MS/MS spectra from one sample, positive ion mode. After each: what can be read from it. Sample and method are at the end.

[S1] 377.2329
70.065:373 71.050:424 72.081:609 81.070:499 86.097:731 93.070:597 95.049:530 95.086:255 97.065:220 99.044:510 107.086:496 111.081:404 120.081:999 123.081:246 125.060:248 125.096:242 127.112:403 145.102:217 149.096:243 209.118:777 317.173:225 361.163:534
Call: Fragments with one fitting formula: 149.096 C10H13O+, 145.102 C11H13+, 127.112 C8H15O+, 125.096 C8H13O+, 125.060 C7H9O2+, 123.081 C8H11O+, 120.081 C8H10N+, 111.081 C7H11O+, 107.086 C8H11+, 99.044 C5H7O2+, 97.065 C6H9O+, 95.086 C7H11+, 95.049 C6H7O+, 93.070 C7H9+, 86.097 C5H12N+, 81.070 C6H9+, 72.081 C4H10N+, 71.050 C4H7O+, 70.065 C4H8N+. Formula: undetermined. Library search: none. Retention time: 189 s.

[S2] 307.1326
91.054:130[C7H7+] 95.049:118[C6H7O+] 99.044:186[C5H7O2+] 107.049:145[C7H7O+] 109.065:171[C7H9O+] 117.070:244[C9H9+] 121.065:139[C8H9O+] 123.081:159[C8H11O+] 131.050:203[C9H7O+] 137.097:139[C9H13O+] 141.070:134[C11H9+] 149.097:130[C10H13O+] 153.092:153[C9H13O2+] 161.096:132[C11H13O+] 169.065:167[C12H9O+] 176.083:118[C11H12O2+•] 181.050:999 194.116:337 201.091:195[C13H13O2+] 249.110:663 289.144:194 289.182:142
Call: Composition C20H19O3+; not identified further. Another ion of the same compound would help confirm this. Retention time: 168 s.

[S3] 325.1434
81.035:255 107.051:287 109.029:126[C6H5O2+] 117.070:237[C9H9+] 129.070:209[C10H9+] 131.049:171[C9H7O+] 137.060:342[C8H9O2+] 141.070:123[C11H9+] 157.065:155[C11H9O+] 169.065:135[C12H9O+] 175.076:414[C11H11O2+] 181.050:599[C9H9O4+] 187.076:132[C12H11O2+] 188.083:170[C12H12O2+•] 189.091:236[C12H13O2+] 190.099:342[C12H14O2+•] 201.091:200[C13H13O2+] 229.085:207 241.086:999[C15H13O3+ loss of C5H8O] 269.081:331[C16H13O4+ loss of C4H8] 297.149:829[C19H21O3+ loss of CO] 307.132:974
Call: Likely formula C20H20O4 ([M+H]+, ion C20H21O4+). Retention time: 168 s.

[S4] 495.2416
86.097:6 104.107:6 184.073:16 437.237:254[C18H38NaO10+ loss of C2H2O2] 438.241:27 495.242:999[C20H40NaO12+ precursor]
Call: Tentative composition C20H40NaO12+. This scan alone may not settle the call. Retention time: 167 s.

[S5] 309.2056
71.050:483[C4H7O+] 81.070:592[C6H9+] 93.070:491[C7H9+] 95.086:400[C7H11+] 99.044:652[C5H7O2+] 99.081:503[C6H11O+] 107.086:604[C8H11+] 109.065:599[C7H9O+] 111.081:395[C7H11O+] 119.086:394[C9H11+] 121.101:658[C9H13+] 123.080:479[C8H11O+] 125.097:423[C8H13O+] 127.075:440[C7H11O2+] 135.081:388[C9H11O+] 139.076:999[C8H11O2+] 163.112:457[C11H15O+] 205.123:399[C13H17O2+] 240.160:756 291.159:635 291.196:701[C18H27O3+ loss of H2O] 309.205:400[C18H29O4+ precursor]
Call: Likely formula C18H28O4 ([M+H]+, ion C18H29O4+). Retention time: 213 s.

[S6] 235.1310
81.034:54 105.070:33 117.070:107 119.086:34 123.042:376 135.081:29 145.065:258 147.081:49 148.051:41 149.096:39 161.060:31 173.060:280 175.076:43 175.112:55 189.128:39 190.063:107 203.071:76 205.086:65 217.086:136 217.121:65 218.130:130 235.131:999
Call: Tentative composition C12H20NaO3+. Another ion of the same compound would help confirm this. Retention time: 190 s.

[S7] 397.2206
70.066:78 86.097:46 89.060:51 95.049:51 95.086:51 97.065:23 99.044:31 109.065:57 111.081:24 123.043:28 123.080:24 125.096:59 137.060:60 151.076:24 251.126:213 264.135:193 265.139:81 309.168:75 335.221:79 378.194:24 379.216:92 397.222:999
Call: Fragments with one fitting formula: 151.076 C9H11O2+, 125.096 C8H13O+, 111.081 C7H11O+, 109.065 C7H9O+, 99.044 C5H7O2+, 97.065 C6H9O+, 95.086 C7H11+, 95.049 C6H7O+, 89.060 C4H9O2+, 86.097 C5H12N+, 70.066 C4H8N+. Formula: undetermined. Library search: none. Retention time: 189 s.

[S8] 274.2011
55.055:50[C4H7+] 81.070:52[C6H9+] 83.049:54[C5H7O+] 86.060:31 93.070:54[C7H9+] 95.086:68[C7H11+] 97.101:59[C7H13+] 107.086:47[C8H11+] 109.065:63[C7H9O+] 114.055:51[C5H8NO2+] 123.081:52[C8H11O+] 125.097:96[C8H13O+] 126.055:62[C6H8NO2+] 131.049:60[C9H7O+] 160.061:75[C6H10NO4+] 161.096:30 189.128:58[C13H17O+ loss of CH11NO3] 215.108:138 215.128:999[C11H19O4+ loss of C3H9N] 216.132:57 217.123:29 274.203:504[C14H28NO4+ precursor]
Call: Likely formula C14H28NO4 ([M]+, ion C14H28NO4+). Retention time: 163 s.
Candidates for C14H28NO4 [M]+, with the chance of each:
- 0.21 2-(8-carboxyoctanoyloxy)ethyl-trimethylazanium, C[N+](C)(C)CCOC(=O)CCCCCCCC(=O)O (in silico)
- 0.79 none of these

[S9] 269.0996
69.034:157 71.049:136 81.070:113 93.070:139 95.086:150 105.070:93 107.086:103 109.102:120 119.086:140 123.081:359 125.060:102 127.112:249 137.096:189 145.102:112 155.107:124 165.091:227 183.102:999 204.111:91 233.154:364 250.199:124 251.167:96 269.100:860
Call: Tentative composition C17H17OS+. This spectrum alone may not be enough to confirm it. Retention time: 214 s.

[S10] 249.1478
93.070:184[C7H9+] 97.065:204[C6H9O+] 105.070:194[C8H9+] 107.086:242[C8H11+] 109.065:204[C7H9O+] 119.086:196[C9H11+] 121.065:190[C8H9O+] 123.081:233[C8H11O+] 131.086:256[C10H11+] 135.081:184[C9H11O+] 145.102:217[C11H13+] 147.117:224[C11H15+] 159.081:332[C11H11O+ loss of C4H10O2] 161.096:215[C11H13O+ loss of C4H8O2] 163.112:999[C11H15O+ loss of C4H6O2] 171.117:198[C13H15+ loss of C2H6O3] 187.076:238[C12H11O2+ loss of C3H10O] 189.091:184[C12H13O2+ loss of C3H8O] 189.128:312[C13H17O+ loss of C2H4O2] 191.107:233[C12H15O2+ loss of C3H6O] 231.138:260[C15H19O2+ loss of H2O] 249.148:971[C15H21O3+ precursor]
Call: Composition C15H21O3+; not identified further. This scan alone may not settle the call. Retention time: 182 s.

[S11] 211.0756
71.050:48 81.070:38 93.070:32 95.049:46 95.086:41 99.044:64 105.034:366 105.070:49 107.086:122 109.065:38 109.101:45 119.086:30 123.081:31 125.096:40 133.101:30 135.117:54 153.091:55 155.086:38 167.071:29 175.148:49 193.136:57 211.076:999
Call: Composition C6H15N2O4S+; not identified further. May be an in-source fragment. Retention time: 217 s.

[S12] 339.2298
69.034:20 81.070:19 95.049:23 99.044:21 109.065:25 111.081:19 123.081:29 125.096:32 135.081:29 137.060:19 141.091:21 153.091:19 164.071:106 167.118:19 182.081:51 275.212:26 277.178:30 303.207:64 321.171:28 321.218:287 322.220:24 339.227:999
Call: Fragments with one fitting formula: 167.118 C9H15N2O+, 141.091 C8H13O2+, 135.081 C9H11O+, 125.096 C8H13O+, 123.081 C8H11O+, 111.081 C7H11O+, 109.065 C7H9O+, 95.049 C6H7O+, 81.070 C6H9+, 69.034 C4H5O+. Formula: undetermined. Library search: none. Retention time: 198 s.

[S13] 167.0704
78.047:25[C6H6+•] 79.055:70[C6H7+ loss of C3H4O3] 81.070:50[C6H9+ loss of C3H2O3] 91.054:20[C7H7+ loss of C2H4O3] 93.070:57[C7H9+ loss of C2H2O3] 95.049:38[C6H7O+ loss of C3H4O2] 95.086:20[C7H11+ loss of C2O3] 105.070:20[C8H9+ loss of CH2O3] 106.041:20 107.049:46[C7H7O+ loss of C2H4O2] 107.086:233 109.065:112[C7H9O+ loss of C2H2O2] 121.065:24[C8H9O+ loss of CH2O2] 121.101:90 123.044:87[C7H7O2+ loss of C2H4O] 124.052:37[C7H8O2+•] 125.096:40 131.086:28 149.096:115 149.133:19 152.047:36[C8H8O3+•] 167.071:999[C9H11O3+ precursor]
Call: Likely formula C9H10O3 ([M+H]+, ion C9H11O3+). Retention time: 176 s.

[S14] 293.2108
71.050:515[C4H7O+] 81.070:418[C6H9+] 93.070:394[C7H9+] 95.086:417[C7H11+] 99.044:525[C5H7O2+] 99.081:435[C6H11O+] 107.086:505[C8H11+] 109.065:358[C7H9O+] 109.101:348[C8H13+] 119.086:402[C9H11+] 123.081:624[C8H11O+] 125.096:803[C8H13O+] 127.112:889[C8H15O+] 136.062:393 137.046:999 147.117:347[C11H15+] 149.096:617[C10H13O+] 163.112:435[C11H15O+] 165.128:392[C11H17O+] 189.128:669[C13H17O+] 275.201:428[C18H27O2+ loss of H2O] 293.213:448[C18H29O3+ precursor]
Call: Likely formula C18H28O3 ([M+H]+, ion C18H29O3+). Retention time: 182 s.

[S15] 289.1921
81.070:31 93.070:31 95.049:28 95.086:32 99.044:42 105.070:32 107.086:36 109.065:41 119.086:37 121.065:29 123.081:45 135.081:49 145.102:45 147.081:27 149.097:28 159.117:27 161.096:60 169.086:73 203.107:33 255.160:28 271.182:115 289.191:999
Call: Precursor loses H2O to 271.182. Fragments with one fitting formula: 159.117 C12H15+, 149.097 C10H13O+, 145.102 C11H13+, 135.081 C9H11O+, 123.081 C8H11O+, 121.065 C8H9O+, 119.086 C9H11+, 109.065 C7H9O+, 107.086 C8H11+, 105.070 C8H9+, 99.044 C5H7O2+, 95.086 C7H11+, 95.049 C6H7O+, 93.070 C7H9+, 81.070 C6H9+. Formula candidates: C15H30O3P+ 0.16. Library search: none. Retention time: 213 s.

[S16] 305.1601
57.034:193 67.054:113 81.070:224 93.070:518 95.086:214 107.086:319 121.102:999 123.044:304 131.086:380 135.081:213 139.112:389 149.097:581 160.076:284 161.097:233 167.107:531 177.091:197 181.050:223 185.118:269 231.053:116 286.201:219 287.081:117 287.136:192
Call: Fragments with one fitting formula: 167.107 C10H15O2+, 139.112 C9H15O+, 121.102 C9H13+, 107.086 C8H11+, 95.086 C7H11+, 93.070 C7H9+, 81.070 C6H9+, 67.054 C5H7+, 57.034 C3H5O+. Formula candidates: C15H21N4O3+ 0.19. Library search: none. Retention time: 160 s.

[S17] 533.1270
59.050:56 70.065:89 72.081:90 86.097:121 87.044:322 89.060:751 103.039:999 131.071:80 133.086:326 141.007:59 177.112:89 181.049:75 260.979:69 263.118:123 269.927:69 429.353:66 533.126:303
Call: Fragments with one fitting formula: 133.086 C6H13O3+, 131.071 C6H11O3+, 103.039 C4H7O3+, 89.060 C4H9O2+, 87.044 C4H7O2+, 86.097 C5H12N+, 72.081 C4H10N+, 70.065 C4H8N+. Formula: undetermined. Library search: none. Retention time: 172 s.

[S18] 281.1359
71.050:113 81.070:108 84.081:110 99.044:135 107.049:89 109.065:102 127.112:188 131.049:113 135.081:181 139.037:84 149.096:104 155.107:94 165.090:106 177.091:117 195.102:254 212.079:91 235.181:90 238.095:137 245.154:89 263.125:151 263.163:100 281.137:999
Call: Precursor loses H2O to 263.125. Fragments with one fitting formula: 155.107 C9H15O2+, 127.112 C8H15O+, 109.065 C7H9O+, 99.044 C5H7O2+, 84.081 C5H10N+, 81.070 C6H9+, 71.050 C4H7O+. Formula: undetermined. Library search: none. Retention time: 182 s.

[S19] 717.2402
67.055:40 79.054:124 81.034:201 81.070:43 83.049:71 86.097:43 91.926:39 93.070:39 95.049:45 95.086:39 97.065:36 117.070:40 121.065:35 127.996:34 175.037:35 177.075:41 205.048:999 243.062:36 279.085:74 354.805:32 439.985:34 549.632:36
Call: Fragments with one fitting formula: 83.049 C5H7O+, 81.034 C5H5O+, 79.054 C6H7+. Formula: undetermined. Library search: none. Retention time: 181 s.

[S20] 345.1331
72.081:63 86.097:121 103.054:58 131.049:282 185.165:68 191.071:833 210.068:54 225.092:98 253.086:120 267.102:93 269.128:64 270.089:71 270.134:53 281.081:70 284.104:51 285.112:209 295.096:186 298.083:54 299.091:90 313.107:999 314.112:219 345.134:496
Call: Precursor loses CH4O to 313.107, C2H4O2 to 285.112. Fragments with one fitting formula: 103.054 C8H7+, 86.097 C5H12N+, 72.081 C4H10N+. Formula: undetermined. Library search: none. Retention time: 174 s.

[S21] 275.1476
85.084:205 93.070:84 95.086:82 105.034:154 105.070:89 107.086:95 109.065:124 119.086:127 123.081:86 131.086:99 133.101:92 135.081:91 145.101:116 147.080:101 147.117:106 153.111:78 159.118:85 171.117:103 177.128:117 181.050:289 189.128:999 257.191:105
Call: Fragments with one fitting formula: 171.117 C13H15+, 159.118 C12H15+, 147.117 C11H15+, 145.101 C11H13+, 135.081 C9H11O+, 133.101 C10H13+, 131.086 C10H11+, 123.081 C8H11O+, 119.086 C9H11+, 109.065 C7H9O+, 107.086 C8H11+, 105.070 C8H9+, 95.086 C7H11+, 93.070 C7H9+. Formula candidates: C13H23O6+ 0.22; C17H23OS+ 0.09. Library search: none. Retention time: 185 s.

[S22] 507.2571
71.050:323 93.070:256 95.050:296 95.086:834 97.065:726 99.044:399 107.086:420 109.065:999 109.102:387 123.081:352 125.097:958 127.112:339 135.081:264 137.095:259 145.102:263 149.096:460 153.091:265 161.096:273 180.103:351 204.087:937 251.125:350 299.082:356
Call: Fragments with one fitting formula: 145.102 C11H13+, 135.081 C9H11O+, 125.097 C8H13O+, 123.081 C8H11O+, 109.102 C8H13+, 109.065 C7H9O+, 107.086 C8H11+, 99.044 C5H7O2+, 97.065 C6H9O+, 95.086 C7H11+, 95.050 C6H7O+, 93.070 C7H9+, 71.050 C4H7O+. Formula: undetermined. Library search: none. Retention time: 222 s.

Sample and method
Source: Homo sapiens
Instrument: Q Exactive
Extract: 100% water
Material: feces
Method: C18 RP-UHPLC Q Exactive positive
Swab type: S3
Study: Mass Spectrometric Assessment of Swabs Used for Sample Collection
